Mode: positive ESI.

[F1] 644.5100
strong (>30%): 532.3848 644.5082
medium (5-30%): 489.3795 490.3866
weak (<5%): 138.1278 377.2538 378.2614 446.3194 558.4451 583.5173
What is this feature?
Fragments with one fitting formula: 138.1278 C9H16N+. Ranked ion formulas (unconfirmed): C36H70NO8+ (87% of fragment height). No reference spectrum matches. Retention 23.4 min.

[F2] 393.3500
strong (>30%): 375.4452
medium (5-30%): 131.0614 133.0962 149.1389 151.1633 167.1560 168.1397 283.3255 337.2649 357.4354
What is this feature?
Fragments with one fitting formula: 149.1389 C5H17N4O+, 133.0962 C5H13N2O2+. Formula: undetermined. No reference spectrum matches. Retention 27.7 min.

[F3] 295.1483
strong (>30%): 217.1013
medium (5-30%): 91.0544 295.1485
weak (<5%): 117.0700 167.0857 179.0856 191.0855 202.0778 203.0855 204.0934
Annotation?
Best ion formula, uncertain: C23H19+. Retention 14.0 min.
Peaks:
- 91.0544: C7H7+
- 217.1013: C17H13+ (C6H6 lost)
- 295.1485: precursor

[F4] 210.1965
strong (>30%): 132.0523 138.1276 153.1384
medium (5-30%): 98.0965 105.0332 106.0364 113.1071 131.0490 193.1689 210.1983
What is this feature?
C12H24N3+; most likely C12H23N3 as [M+H]+. No structure assigned. This scan alone may not settle the call. Retention 11.4 min.
Peaks:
- 98.0965: C6H12N+
- 113.1071: C6H13N2+ (C6H11N lost)
- 138.1276: C9H16N+ (C3H8N2 lost)
- 153.1384: C9H17N2+ (C3H7N lost)
- 193.1689: C12H21N2+ (NH3 lost)
- 210.1983: precursor

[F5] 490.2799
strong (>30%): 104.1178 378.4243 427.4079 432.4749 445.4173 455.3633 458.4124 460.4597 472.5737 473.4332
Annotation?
Best ion formula, uncertain: C27H40NO7+. Much of the strong signal is not assigned to this ion. Retention 7.2 min.

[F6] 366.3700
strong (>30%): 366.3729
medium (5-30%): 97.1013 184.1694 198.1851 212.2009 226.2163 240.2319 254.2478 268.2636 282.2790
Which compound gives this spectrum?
[M+H]+ of C24H47NO; a weak lead is N-pentylnonadec-9-enamide, CCCCCCCCCC=CCCCCCCCC(=O)NCCCCC or something close to it. Class: Fatty Acyls. Retention 30.1 min.
Peaks:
- 97.1013: C7H13+
- 184.1694: C11H22NO+
- 198.1851: C12H24NO+
- 212.2009: C13H26NO+
- 226.2163: C14H28NO+
- 240.2319: C15H30NO+
- 254.2478: C16H32NO+
- 268.2636: C17H34NO+ (C7H14 lost)
- 282.2790: C18H36NO+ (C6H12 lost)
- 366.3729: precursor

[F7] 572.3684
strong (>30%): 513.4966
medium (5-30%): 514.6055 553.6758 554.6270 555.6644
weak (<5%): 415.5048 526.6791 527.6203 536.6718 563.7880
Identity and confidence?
Ion formula C28H56NNaO7P+; adduct and structure open. This scan alone may not settle the call. Much of the strong signal is not assigned to this ion. Retention 25.3 min.

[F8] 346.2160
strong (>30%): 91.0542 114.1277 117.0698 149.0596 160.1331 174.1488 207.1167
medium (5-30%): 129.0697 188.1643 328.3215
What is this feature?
Fragments with one fitting formula: 129.0697 C10H9+, 117.0698 C9H9+, 114.1277 C7H16N+, 91.0542 C7H7+. Often a marker: 91.0542 (benzyl or tropylium); isomers are possible. Ranked ion formulas (unconfirmed): C16H32N3O3S+ (76% of fragment height). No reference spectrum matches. Retention 20.3 min.

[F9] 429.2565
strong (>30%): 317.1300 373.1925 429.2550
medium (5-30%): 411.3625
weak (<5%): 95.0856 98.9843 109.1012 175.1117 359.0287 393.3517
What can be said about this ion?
Ranked ion formulas (unconfirmed): C25H37N2O2S+ (69% of fragment height). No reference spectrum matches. Retention 38.1 min.

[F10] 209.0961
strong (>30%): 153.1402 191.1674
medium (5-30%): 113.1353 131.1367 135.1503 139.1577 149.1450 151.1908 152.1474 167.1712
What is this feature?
Best ion formula, uncertain: C15H13O+. This scan alone may not settle the call. Much of the strong signal is not assigned to this ion. Retention 11.5 min.

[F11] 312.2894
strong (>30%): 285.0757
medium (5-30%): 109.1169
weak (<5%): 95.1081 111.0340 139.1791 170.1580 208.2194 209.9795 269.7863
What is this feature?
Ion formula C19H38NO2+; adduct and structure open. Much of the strong signal is not assigned to this ion. Retention 21.1 min.

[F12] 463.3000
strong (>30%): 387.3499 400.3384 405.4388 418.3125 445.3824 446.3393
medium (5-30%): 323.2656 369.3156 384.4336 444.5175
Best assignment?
Formula: undetermined. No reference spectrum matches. Retention 6.8 min.

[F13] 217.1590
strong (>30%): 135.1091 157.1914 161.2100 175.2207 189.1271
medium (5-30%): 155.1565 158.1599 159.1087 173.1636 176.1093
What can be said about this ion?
Best ion formula, uncertain: C15H21O+. This scan alone may not settle the call. Much of the strong signal is not assigned to this ion. Retention 12.8 min.

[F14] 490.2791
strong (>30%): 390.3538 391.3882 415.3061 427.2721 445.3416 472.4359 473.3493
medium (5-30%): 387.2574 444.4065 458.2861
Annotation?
Best ion formula, uncertain: C27H40NO7+. Much of the strong signal is not assigned to this ion. Retention 9.5 min.

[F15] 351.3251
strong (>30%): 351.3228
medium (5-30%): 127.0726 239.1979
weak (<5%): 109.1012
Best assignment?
C19H39N6+; most likely C19H38N6 as [M+H]+. No structure assigned. Retention 23.0 min.
Structure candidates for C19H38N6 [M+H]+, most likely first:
- 0.18 CC(C)(C)CC(C)(C)Nc1nc(N)nc(NC(C)(C)CC(C)(C)C)n1 (in silico)
- 0.82 other
Peaks:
- 239.1979: C11H23N6+
- 351.3228: precursor

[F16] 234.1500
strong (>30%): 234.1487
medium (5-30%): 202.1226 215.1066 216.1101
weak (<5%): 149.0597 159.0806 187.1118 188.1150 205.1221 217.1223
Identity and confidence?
Ranked ion formulas (unconfirmed): C14H20NO2+ (55% of fragment height). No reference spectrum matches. Retention 7.1 min.

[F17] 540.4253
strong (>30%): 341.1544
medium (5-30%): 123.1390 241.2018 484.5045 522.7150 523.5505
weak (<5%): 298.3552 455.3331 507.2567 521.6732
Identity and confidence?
Ion formula C31H58NO6+; adduct and structure open. This scan alone may not settle the call. Much of the strong signal is not assigned to this ion. Retention 35.3 min.

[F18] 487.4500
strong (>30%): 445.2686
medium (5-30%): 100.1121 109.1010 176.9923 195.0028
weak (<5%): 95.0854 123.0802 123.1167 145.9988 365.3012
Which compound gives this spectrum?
Fragments with one fitting formula: 109.1010 C8H13+, 100.1121 C6H14N+. Formula: undetermined. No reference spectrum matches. Retention 27.8 min.

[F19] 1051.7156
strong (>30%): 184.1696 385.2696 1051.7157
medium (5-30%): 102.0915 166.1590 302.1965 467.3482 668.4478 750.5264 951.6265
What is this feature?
Fragments with one fitting formula: 166.1590 C11H20N+. Formula: undetermined. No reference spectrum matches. Retention 18.0 min.

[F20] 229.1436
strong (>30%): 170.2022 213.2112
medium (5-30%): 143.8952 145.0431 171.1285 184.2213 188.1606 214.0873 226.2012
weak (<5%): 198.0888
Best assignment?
Best ion formula, uncertain: C12H21O4+. This scan alone may not settle the call. Much of the strong signal is not assigned to this ion. Retention 29.8 min.

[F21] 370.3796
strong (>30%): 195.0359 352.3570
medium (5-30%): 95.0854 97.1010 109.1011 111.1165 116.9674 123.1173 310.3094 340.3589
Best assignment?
Fragments with one fitting formula: 123.1173 C9H15+, 111.1165 C8H15+, 109.1011 C8H13+, 97.1010 C7H13+, 95.0854 C7H11+. Formula: undetermined. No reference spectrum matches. Retention 36.9 min.

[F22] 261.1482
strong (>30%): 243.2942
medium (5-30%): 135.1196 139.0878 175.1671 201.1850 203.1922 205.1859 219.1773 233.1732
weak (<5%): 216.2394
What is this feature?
Ion formula C16H21O3+; adduct and structure open. This scan alone may not settle the call. Much of the strong signal is not assigned to this ion. Retention 10.8 min.

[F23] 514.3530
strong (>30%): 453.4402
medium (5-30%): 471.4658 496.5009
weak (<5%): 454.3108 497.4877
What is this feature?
Best ion formula, uncertain: C24H53NO8P+. This scan alone may not settle the call. Much of the strong signal is not assigned to this ion. Retention 23.1 min.

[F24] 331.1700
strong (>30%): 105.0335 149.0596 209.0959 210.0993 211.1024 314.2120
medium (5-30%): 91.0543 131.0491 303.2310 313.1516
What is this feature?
Fragments with one fitting formula: 91.0543 C7H7+. Often a marker: 91.0543 (benzyl or tropylium); isomers are possible. Formula: undetermined. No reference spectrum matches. Retention 13.9 min.

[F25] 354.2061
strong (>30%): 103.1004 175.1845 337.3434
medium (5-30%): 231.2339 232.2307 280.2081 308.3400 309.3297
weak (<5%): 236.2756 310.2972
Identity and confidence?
Best ion formula, uncertain: C22H28NO3+. Much of the strong signal is not assigned to this ion. Retention 12.3 min.

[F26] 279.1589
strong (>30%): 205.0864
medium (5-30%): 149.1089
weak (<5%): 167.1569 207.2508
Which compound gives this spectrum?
C16H23O4+; most likely C16H22O4 as [M+H]+. No structure assigned. Retention 37.6 min.
Peaks:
- 205.0864: C12H13O3+ (C4H10O lost)

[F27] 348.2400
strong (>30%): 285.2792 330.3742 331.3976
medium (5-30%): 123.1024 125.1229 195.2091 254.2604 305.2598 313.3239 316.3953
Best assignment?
Formula: undetermined. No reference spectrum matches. Retention 5.7 min.

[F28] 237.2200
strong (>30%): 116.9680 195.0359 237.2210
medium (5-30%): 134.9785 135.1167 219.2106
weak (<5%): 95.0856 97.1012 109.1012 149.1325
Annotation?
Ion formula C16H29O+; adduct and structure open. Much of the strong signal is not assigned to this ion. Retention 22.3 min.

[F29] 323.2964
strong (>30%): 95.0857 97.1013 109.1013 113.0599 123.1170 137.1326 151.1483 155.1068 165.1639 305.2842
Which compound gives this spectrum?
Fragments with one fitting formula: 165.1639 C12H21+, 151.1483 C11H19+, 137.1326 C10H17+, 123.1170 C9H15+, 109.1013 C8H13+, 97.1013 C7H13+, 95.0857 C7H11+. Formula: undetermined. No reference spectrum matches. Retention 29.6 min.

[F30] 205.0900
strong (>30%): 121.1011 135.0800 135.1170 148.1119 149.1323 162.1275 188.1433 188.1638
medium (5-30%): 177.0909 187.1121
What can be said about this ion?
Formula: undetermined. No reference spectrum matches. Retention 37.6 min.

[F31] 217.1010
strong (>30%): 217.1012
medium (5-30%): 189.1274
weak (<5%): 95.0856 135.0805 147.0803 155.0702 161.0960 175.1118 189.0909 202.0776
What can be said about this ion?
Ion formula C17H13+; adduct and structure open. Retention 17.2 min.

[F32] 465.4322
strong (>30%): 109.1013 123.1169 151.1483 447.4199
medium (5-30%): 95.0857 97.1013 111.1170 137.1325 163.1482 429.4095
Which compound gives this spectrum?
C30H57O3+; most likely C30H56O3 as [M+H]+. No structure assigned. Retention 32.4 min.
Peaks:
- 95.0857: C7H11+
- 97.1013: C7H13+
- 109.1013: C8H13+
- 111.1170: C8H15+
- 123.1169: C9H15+
- 137.1325: C10H17+
- 151.1483: C11H19+
- 163.1482: C12H19+
- 429.4095: C30H53O+ (2 H2O lost)
- 447.4199: C30H55O2+ (H2O lost)

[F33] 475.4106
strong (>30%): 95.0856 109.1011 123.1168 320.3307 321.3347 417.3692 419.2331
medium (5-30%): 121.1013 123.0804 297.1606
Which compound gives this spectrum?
Fragments with one fitting formula: 123.1168 C9H15+, 121.1013 C9H13+, 109.1011 C8H13+, 95.0856 C7H11+. Formula: undetermined. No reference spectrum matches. Retention 28.5 min.

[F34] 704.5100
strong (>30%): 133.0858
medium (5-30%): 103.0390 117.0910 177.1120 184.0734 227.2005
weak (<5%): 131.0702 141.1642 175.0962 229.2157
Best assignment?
[M+NH4]+ of C34H70O13; a weak lead is CCCCCCCCCCOCCOCCOCCOCCOCCOCCOCCOCCOCCOCCOCCOCCO or something close to it. Class: Organooxygen compounds. Retention 13.5 min.
Structure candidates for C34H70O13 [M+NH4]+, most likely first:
- 0.53 CCCCCCCCCCOCCOCCOCCOCCOCCOCCOCCOCCOCCOCCOCCOCCO
- 0.47 other
Peaks:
- 103.0390: C4H7O3+
- 117.0910: C6H13O2+
- 131.0702: C6H11O3+
- 133.0858: C6H13O3+
- 177.1120: C8H17O4+
- 184.0734: C9H12O4+•
- 227.2005: C14H27O2+

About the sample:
Source: Homo sapiens
MS platform: LTQ Orbitrap Velos
Material: primary human airway epithelial cells
Time: 48 h
Treatment: mock infection
Method: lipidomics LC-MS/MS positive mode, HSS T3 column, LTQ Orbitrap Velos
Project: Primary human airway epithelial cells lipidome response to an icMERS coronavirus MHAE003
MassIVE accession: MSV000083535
